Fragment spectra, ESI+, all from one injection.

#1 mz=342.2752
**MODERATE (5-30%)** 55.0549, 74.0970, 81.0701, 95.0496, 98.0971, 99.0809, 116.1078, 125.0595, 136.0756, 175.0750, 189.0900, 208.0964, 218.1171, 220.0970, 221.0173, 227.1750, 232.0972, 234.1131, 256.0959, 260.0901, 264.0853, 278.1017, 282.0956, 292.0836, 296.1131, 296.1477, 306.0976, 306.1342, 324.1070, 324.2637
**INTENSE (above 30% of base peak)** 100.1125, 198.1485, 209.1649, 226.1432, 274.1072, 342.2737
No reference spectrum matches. No confident formula. Small ions: 136.0756 C8H10NO+, 100.1125 C6H14N+, 99.0809 C6H11O+, 98.0971 C6H12N+, 95.0496 C6H7O+, 81.0701 C6H9+, 74.0970 C4H12N+. RT 2.2 min.

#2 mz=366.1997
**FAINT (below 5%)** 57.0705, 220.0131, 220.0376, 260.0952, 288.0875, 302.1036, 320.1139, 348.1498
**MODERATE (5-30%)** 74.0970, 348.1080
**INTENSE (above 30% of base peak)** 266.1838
Likely formula C16H29N3O5 ([M+Na]+, ion C16H29N3NaO5+). (p = 0.79). RT 2.7 min.

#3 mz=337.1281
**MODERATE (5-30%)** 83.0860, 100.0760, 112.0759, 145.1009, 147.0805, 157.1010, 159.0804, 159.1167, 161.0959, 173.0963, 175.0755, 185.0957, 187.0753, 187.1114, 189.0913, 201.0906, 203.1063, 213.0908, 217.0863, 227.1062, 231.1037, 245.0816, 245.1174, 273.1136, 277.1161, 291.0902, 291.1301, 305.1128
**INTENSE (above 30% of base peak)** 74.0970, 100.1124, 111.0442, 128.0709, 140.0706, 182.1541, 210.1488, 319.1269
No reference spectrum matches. No confident formula. Neutral losses: CH2O2 + H2O to 273.1136, C6H10O5 to 175.0755, C6H8O6 to 161.0959. Small ions: 147.0805 C10H11O+, 140.0706 C7H10NO2+, 128.0709 C6H10NO2+, 112.0759 C6H10NO+, 111.0442 C6H7O2+, 100.1124 C6H14N+, 100.0760 C5H10NO+, 74.0970 C4H12N+. RT 2.7 min.

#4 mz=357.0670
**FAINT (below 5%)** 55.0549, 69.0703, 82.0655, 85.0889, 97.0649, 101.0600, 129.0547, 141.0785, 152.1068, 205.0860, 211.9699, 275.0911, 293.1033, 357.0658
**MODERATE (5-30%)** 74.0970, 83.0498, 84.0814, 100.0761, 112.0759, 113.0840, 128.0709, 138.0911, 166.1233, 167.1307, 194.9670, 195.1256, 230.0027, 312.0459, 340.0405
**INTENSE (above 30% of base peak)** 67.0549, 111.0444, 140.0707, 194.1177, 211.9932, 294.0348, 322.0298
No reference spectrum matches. Formula candidates: C14H18N2O5PS+ (91% of fragment height); C15H18ClN2O4S+ (85% of fragment height). Top candidate: [M+H]+ of C14H17N2O5PS. Neutral losses: NH3 to 340.0405, H2O + NH3 to 322.0298, CH3NO to 312.0459. Small ions: 140.0707 C7H10NO2+, 128.0709 C6H10NO2+, 112.0759 C6H10NO+, 111.0444 C6H7O2+, 100.0761 C5H10NO+, 84.0814 C5H10N+, 83.0498 C5H7O+, 74.0970 C4H12N+. RT 2.8 min.

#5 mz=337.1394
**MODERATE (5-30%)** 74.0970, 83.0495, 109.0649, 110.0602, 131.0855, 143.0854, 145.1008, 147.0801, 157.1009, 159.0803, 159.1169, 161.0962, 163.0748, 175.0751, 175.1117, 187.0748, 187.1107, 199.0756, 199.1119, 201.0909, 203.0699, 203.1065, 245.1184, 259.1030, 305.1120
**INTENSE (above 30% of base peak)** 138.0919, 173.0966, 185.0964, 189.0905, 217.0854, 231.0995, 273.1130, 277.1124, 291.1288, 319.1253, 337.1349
Likely metal adduct ion. (p = 0.53). RT 3.0 min.

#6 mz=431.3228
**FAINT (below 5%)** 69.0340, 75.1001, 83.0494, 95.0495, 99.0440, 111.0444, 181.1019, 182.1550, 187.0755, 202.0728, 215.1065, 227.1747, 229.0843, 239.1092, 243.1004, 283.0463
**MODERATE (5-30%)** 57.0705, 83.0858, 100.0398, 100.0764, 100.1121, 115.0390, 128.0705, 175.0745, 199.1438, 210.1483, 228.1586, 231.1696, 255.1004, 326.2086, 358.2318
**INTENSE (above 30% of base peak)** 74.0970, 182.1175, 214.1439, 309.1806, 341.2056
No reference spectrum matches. No confident formula. Small ions: 128.0705 C6H10NO2+, 115.0390 C5H7O3+, 100.1121 C6H14N+, 100.0764 C5H10NO+, 100.0398 C4H6NO2+, 83.0858 C6H11+, 74.0970 C4H12N+. RT 3.3 min.

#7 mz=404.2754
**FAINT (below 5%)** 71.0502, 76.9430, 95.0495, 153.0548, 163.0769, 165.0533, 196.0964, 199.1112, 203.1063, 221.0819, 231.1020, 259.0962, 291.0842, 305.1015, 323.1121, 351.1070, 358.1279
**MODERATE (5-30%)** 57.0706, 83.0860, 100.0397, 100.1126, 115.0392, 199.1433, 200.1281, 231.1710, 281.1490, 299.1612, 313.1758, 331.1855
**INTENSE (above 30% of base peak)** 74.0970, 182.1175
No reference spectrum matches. Formula candidates: C19H38N3O6+ (56% of fragment height). Small ions: 115.0392 C5H7O3+, 100.1126 C6H14N+, 100.0397 C4H6NO2+, 83.0860 C6H11+, 74.0970 C4H12N+. RT 3.4 min.

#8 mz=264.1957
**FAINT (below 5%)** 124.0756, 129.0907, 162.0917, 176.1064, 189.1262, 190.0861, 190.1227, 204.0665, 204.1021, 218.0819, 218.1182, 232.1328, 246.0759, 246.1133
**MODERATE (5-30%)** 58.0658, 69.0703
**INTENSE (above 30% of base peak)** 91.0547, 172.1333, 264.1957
Likely formula C16H26NO2 ([M]+, ion C16H26NO2+). (p = 0.90). RT 3.4 min.
Candidates, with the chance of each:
0.21 COC(=O)CCCCC[N+](C)(C)Cc1ccccc1 as [M]+ (in silico)
0.09 methyl 6-[benzyl(ethyl)amino]hexanoate, CCN(CCCCCC(=O)OC)Cc1ccccc1 as [M+H]+
0.70 not listed

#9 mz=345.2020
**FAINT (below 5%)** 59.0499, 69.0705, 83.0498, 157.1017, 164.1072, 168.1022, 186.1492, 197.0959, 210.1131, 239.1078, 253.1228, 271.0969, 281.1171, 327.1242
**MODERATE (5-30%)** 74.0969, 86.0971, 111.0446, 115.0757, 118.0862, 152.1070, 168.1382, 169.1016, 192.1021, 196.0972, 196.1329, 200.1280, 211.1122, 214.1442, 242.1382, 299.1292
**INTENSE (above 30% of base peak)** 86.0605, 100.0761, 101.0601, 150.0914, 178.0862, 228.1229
Peaks explained: 178.0862 C10H12NO2+, 150.0914 C9H12NO+, 86.0605 C4H8NO+. Likely formula C16H28N2O6 ([M+H]+, ion C16H29N2O6+). Class: Carboxylic acids and derivatives. (p = 0.94). RT 3.8 min.
Candidates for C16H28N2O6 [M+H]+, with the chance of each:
0.24 O=C(O)CCCNC(=O)CCCCCCC(=O)NCCCC(=O)O
0.05 COC(=O)CCCNC(=O)CCCCC(=O)NCCCC(=O)OC (in silico)
0.03 CC(C)C(NC(=O)CCCCC(=O)NC(C(=O)O)C(C)C)C(=O)O
0.68 not listed

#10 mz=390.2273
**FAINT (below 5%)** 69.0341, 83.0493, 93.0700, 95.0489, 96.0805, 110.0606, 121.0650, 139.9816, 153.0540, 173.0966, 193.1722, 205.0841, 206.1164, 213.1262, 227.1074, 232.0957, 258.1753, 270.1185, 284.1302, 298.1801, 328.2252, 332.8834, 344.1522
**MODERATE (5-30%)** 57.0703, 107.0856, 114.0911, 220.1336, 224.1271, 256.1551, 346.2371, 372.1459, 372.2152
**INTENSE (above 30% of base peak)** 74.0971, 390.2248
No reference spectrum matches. No confident formula. Small ions: 121.0650 C8H9O+, 107.0856 C8H11+, 95.0489 C6H7O+, 93.0700 C7H9+, 83.0493 C5H7O+, 74.0971 C4H12N+, 69.0341 C4H5O+, 57.0703 C4H9+. RT 4.0 min.

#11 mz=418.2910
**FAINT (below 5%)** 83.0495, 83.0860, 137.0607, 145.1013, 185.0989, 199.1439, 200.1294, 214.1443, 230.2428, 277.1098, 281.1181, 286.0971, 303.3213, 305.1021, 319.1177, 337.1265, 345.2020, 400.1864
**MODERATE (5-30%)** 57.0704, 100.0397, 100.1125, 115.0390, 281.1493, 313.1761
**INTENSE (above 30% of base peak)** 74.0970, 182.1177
Ion formula probably C20H40N3O6+. This ion alone may not settle the call. (p = 0.76). RT 4.1 min.

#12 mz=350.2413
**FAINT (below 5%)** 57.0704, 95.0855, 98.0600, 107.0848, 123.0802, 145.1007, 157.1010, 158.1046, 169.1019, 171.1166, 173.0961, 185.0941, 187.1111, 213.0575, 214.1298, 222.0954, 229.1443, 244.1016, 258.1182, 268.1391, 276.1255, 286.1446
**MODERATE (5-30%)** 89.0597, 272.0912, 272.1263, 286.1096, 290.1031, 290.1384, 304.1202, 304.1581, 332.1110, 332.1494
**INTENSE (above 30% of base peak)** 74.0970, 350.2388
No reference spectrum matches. No confident formula. Small ions: 98.0600 C5H8NO+, 95.0855 C7H11+, 89.0597 C4H9O2+, 74.0970 C4H12N+, 57.0704 C4H9+. RT 4.2 min.

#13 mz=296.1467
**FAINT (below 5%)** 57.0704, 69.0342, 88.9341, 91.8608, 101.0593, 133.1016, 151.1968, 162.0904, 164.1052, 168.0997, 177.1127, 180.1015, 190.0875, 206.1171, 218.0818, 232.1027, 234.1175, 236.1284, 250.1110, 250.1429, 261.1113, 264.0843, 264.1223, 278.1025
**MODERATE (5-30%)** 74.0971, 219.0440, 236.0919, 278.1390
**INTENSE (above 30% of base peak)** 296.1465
Ion formula probably C13H23NNaO5+. This ion alone may not settle the call. RT 4.2 min.

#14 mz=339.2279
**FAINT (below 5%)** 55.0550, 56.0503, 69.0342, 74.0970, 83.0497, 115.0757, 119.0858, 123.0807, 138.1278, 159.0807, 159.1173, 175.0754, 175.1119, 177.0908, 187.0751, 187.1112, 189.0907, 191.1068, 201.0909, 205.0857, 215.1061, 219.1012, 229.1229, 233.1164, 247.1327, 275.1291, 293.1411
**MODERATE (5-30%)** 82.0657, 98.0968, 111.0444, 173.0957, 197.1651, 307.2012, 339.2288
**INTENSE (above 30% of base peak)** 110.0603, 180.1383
Likely formula C18H30N2O4 ([M+H]+, ion C18H31N2O4+). (p = 0.85). RT 4.5 min.

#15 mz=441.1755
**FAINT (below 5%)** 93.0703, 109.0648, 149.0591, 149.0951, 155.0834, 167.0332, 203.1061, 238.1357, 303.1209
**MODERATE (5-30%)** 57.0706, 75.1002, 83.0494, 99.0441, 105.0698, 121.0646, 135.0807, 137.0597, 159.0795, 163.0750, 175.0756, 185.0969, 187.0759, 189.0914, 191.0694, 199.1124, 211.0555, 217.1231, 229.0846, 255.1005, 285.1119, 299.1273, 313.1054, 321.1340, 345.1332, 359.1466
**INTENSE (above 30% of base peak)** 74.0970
Ion formula probably C21H29O10+. Some main peaks are unassigned, so the spectrum may be mixed. RT 4.5 min.

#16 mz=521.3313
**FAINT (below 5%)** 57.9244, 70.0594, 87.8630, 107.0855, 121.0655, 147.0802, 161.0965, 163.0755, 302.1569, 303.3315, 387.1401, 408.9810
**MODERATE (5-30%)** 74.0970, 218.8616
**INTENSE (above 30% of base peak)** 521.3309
Ion formula probably C25H46N4NaO6+. This ion alone may not settle the call. (p = 0.69). RT 4.7 min.

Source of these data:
Source given for the study: environmental samples
Mass spectrometer: Q Exactive
Study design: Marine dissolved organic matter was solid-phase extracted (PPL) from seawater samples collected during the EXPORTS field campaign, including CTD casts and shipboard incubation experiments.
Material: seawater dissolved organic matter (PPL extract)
Setting: shipboard incubation experiment
Method: LC-MS/MS positive mode, Q Exactive
Study: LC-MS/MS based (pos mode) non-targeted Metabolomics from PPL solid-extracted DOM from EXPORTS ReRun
Tags: dom, EXPORTS, Marine Metabolomics
